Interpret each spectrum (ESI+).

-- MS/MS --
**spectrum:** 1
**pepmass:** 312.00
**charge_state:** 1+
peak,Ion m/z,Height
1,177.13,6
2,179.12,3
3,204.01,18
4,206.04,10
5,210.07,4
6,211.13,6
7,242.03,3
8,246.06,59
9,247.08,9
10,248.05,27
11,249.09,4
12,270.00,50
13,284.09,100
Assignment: Reads as inorganic or metal-containing ion. This scan alone may not settle the call. RT = 56.1 min CE 35.

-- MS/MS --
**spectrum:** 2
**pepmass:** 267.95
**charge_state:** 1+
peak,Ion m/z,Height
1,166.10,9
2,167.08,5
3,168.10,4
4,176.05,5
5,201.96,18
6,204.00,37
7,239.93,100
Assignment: Reads as inorganic or metal-containing ion. This scan alone may not settle the call. RT = 56.1 min CE 35.

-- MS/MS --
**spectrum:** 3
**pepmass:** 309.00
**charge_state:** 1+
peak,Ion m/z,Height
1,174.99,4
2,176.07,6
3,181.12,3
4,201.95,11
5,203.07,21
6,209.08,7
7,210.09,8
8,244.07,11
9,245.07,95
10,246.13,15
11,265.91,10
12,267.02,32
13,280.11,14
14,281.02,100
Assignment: Reads as inorganic or metal-containing ion. This scan alone may not settle the call. RT = 56.1 min CE 35.

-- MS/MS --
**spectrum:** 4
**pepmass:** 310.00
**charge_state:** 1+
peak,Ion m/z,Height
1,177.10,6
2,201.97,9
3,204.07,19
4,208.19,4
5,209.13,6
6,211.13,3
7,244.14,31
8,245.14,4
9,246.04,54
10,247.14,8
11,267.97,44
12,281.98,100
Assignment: Reads as inorganic or metal-containing ion. This scan alone may not settle the call. RT = 56.1 min CE 35.

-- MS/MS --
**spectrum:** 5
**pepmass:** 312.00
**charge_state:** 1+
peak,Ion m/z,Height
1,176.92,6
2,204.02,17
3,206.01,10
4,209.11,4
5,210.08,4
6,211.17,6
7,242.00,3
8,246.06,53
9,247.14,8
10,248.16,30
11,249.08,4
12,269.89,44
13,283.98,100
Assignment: Reads as inorganic or metal-containing ion. This scan alone may not settle the call. RT = 56.1 min CE 35.

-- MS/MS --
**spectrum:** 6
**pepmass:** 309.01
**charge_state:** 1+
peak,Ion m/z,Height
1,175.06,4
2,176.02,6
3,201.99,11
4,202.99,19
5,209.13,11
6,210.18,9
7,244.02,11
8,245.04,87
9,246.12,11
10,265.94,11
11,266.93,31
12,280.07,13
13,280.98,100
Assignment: Reads as inorganic or metal-containing ion. RT = 56.1 min CE 35.

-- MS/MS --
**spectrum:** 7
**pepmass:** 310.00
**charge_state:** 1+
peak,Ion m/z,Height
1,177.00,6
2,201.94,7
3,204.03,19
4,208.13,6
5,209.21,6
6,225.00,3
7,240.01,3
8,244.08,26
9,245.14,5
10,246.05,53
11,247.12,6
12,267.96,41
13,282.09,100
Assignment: Reads as inorganic or metal-containing ion. This scan alone may not settle the call. RT = 56.1 min CE 35.

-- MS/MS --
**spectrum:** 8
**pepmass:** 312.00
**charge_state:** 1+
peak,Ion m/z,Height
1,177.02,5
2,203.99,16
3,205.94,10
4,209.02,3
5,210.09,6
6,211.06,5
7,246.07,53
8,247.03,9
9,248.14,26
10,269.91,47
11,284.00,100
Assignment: Reads as inorganic or metal-containing ion. This scan alone may not settle the call. RT = 56.1 min CE 35.

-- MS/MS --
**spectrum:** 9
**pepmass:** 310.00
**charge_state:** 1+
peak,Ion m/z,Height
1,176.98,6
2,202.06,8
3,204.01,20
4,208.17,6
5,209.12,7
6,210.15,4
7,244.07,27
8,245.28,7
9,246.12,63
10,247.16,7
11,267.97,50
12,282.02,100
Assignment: Reads as inorganic or metal-containing ion. This scan alone may not settle the call. RT = 56.1 min CE 35.

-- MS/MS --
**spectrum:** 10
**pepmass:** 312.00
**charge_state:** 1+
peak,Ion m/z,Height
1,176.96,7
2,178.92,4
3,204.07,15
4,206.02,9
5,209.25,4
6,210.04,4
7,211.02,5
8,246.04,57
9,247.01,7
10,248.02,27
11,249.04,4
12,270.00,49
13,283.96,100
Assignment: Reads as inorganic or metal-containing ion. This scan alone may not settle the call. RT = 56.1 min CE 35.

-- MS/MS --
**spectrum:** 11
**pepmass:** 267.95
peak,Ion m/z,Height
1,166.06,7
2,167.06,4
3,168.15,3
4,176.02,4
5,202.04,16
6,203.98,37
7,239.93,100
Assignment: Reads as inorganic or metal-containing ion. This scan alone may not settle the call. RT = 56.1 min CE 35.

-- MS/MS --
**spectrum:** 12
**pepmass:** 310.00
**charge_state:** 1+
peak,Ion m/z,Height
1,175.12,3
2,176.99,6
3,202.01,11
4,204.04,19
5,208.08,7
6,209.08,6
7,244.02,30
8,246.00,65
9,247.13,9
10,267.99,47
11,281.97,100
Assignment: Reads as inorganic or metal-containing ion. This scan alone may not settle the call. RT = 56.2 min CE 35.

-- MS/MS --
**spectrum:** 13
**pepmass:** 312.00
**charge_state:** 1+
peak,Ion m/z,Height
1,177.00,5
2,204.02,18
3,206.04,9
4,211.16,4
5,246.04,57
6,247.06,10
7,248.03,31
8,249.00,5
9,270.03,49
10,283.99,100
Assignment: Reads as inorganic or metal-containing ion. This scan alone may not settle the call. RT = 56.2 min CE 35.

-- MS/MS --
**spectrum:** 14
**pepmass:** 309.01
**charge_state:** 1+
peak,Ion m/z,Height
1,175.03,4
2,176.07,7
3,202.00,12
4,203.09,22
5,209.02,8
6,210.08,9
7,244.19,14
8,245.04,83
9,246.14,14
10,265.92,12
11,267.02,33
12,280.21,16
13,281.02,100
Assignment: Reads as inorganic or metal-containing ion. This scan alone may not settle the call. RT = 56.2 min CE 35.

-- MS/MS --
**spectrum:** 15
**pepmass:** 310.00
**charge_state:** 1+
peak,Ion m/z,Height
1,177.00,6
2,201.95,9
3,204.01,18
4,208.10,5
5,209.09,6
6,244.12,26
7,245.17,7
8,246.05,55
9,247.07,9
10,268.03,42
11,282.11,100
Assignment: Reads as inorganic or metal-containing ion. This scan alone may not settle the call. RT = 56.2 min CE 35.

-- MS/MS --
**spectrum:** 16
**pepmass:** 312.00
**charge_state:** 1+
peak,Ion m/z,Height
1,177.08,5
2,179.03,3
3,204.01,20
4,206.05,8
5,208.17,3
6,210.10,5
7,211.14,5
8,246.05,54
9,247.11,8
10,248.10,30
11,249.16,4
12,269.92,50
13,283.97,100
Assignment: Reads as inorganic or metal-containing ion. This scan alone may not settle the call. RT = 56.2 min CE 35.

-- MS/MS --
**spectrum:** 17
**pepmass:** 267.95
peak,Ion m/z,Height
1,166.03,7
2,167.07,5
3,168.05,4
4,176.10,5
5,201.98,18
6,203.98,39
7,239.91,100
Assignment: Reads as inorganic or metal-containing ion. This scan alone may not settle the call. RT = 56.2 min CE 35.

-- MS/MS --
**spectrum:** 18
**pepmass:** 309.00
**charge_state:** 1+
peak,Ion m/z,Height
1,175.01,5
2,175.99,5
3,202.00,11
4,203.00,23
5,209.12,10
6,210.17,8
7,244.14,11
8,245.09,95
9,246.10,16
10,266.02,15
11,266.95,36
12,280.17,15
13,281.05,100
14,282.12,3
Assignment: Reads as inorganic or metal-containing ion. This scan alone may not settle the call. RT = 56.2 min CE 35.

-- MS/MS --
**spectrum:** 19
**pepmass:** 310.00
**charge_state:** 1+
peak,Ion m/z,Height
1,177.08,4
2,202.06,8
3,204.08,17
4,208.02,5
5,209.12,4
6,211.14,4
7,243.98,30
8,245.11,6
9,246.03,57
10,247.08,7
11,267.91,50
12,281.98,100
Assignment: Reads as inorganic or metal-containing ion. This scan alone may not settle the call. RT = 56.2 min CE 35.

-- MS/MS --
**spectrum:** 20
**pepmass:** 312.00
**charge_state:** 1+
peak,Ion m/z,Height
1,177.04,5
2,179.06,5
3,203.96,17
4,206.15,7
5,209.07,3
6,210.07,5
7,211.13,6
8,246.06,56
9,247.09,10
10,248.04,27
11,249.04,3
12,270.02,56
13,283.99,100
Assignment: Reads as inorganic or metal-containing ion. This scan alone may not settle the call. RT = 56.2 min CE 35.

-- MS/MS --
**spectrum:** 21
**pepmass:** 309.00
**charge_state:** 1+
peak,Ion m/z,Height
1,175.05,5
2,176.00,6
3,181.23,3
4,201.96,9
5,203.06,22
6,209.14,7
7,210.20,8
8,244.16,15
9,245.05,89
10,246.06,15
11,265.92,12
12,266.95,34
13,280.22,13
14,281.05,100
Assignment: Reads as inorganic or metal-containing ion. This scan alone may not settle the call. RT = 56.2 min CE 35.

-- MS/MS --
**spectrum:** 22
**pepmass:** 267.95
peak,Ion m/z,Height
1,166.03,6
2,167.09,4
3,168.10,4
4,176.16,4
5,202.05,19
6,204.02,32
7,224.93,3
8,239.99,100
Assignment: Reads as inorganic or metal-containing ion. This scan alone may not settle the call. RT = 56.2 min CE 35.

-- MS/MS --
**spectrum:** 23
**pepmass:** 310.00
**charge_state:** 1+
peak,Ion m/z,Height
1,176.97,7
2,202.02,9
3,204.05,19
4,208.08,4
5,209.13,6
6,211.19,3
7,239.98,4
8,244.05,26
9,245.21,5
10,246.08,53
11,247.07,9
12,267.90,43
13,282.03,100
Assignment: Reads as inorganic or metal-containing ion. This scan alone may not settle the call. RT = 56.2 min CE 35.

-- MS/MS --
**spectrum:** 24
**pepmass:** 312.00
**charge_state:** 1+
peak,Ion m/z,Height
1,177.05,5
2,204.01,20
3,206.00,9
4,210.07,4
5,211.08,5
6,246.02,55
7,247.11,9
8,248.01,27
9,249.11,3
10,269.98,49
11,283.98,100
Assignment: Reads as inorganic or metal-containing ion. This scan alone may not settle the call. RT = 56.2 min CE 35.

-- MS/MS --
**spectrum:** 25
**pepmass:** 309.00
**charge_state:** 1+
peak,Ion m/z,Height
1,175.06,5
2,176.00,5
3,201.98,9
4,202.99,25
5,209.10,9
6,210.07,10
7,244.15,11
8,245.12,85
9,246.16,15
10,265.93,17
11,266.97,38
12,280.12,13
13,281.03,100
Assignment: Reads as inorganic or metal-containing ion. This scan alone may not settle the call. RT = 56.2 min CE 35.

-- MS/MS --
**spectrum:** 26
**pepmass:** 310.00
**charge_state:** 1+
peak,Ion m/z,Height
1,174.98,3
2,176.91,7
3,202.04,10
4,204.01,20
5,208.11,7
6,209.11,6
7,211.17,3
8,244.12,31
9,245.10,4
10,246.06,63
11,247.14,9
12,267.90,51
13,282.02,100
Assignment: Reads as inorganic or metal-containing ion. This scan alone may not settle the call. RT = 56.3 min CE 35.

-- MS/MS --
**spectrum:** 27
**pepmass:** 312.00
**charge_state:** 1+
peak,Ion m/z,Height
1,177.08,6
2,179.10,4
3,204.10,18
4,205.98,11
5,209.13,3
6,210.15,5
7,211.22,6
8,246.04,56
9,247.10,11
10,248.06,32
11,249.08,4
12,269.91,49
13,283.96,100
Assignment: Reads as inorganic or metal-containing ion. This scan alone may not settle the call. RT = 56.3 min CE 35.

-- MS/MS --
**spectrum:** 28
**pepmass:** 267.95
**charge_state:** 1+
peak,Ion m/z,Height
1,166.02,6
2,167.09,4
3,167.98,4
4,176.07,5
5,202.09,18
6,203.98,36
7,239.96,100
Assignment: Reads as inorganic or metal-containing ion. RT = 56.3 min CE 35.

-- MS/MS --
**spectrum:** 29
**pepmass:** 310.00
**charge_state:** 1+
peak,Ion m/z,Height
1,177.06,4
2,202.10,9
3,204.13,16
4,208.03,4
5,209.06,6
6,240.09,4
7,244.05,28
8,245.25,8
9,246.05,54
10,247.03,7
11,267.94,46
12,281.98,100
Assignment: Reads as inorganic or metal-containing ion. This scan alone may not settle the call. RT = 56.3 min CE 35.

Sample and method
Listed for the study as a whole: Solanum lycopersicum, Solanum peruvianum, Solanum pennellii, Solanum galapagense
Mass spectrometer: LTQ-FT (Thermo Fisher Scientific)
Run details: tissue: fruit; organism: Solanum habrochaites; cultivar: LA1777
Data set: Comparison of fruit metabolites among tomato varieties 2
